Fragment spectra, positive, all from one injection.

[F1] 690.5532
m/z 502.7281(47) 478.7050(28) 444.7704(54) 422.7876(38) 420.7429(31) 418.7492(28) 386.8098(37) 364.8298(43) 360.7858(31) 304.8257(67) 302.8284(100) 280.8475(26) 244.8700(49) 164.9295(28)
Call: Likely inorganic or metal-containing ion. Retention 16 s.

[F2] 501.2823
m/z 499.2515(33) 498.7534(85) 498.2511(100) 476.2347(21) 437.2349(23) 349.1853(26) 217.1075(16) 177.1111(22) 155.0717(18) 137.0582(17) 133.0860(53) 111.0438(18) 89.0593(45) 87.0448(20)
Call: Low-mass fragments fit 89.0593 C4H9O2+, 87.0448 C4H7O2+. Often a marker: 89.0593 (polyethylene glycol unit); isomers are possible. Retention 217 s.

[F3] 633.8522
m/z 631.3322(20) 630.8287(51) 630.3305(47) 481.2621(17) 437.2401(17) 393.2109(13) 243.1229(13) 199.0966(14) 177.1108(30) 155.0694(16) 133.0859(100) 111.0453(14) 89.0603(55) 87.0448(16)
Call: Low-mass fragments fit 89.0603 C4H9O2+, 87.0448 C4H7O2+. Often a marker: 89.0603 (polyethylene glycol unit); isomers are possible. Retention 233 s.

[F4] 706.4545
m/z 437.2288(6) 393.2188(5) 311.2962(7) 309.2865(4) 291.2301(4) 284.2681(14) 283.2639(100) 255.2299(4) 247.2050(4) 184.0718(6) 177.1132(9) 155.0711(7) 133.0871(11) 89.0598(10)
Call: Low-mass fragments fit 155.0711 C8H11O3+, 89.0598 C4H9O2+. Retention 455 s.

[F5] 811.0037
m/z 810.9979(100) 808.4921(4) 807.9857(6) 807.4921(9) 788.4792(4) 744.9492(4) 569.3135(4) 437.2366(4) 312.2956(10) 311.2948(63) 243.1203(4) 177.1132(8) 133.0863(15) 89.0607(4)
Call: Low-mass fragments fit 89.0607 C4H9O2+. Retention 484 s.

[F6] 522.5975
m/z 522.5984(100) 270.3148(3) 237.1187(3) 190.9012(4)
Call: The ion is C36H76N+. Retention 602 s.

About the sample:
Species: Leptospira
Mass spectrometer: maXis
Study design: Three Leptospira strains were grown in two media, a minimal medium and a medium with vitamin B12, to compare their metabolite profiles. Blanks and standard mixes were run alongside the cultures.
Run details: strain: Manilae; medium: medium with vitamin B12; method: C18 LC-MS/MS positive mode, maXis
Dataset: Leptospira-media-test
